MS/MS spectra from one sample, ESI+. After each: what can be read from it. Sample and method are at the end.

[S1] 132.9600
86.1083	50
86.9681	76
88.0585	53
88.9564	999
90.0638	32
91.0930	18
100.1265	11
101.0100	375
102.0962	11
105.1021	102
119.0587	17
Reads as inorganic or metal-containing ion. This scan alone may not settle the call. tR 14.2 min.

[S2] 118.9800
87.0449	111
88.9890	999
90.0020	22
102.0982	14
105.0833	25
Reads as inorganic or metal-containing ion. This scan alone may not settle the call. tR 14.1 min.

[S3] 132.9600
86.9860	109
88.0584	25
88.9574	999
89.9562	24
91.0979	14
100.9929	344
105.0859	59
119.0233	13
Reads as inorganic or metal-containing ion. This scan alone may not settle the call. tR 15.3 min.

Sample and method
Source: Homo sapiens
Acquired on: LTQ Orbitrap Velos (Thermo Scientific)
This injection: material: maternal plasma
Data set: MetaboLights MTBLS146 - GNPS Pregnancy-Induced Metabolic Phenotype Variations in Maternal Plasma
Keywords: Homo sapiens
Repository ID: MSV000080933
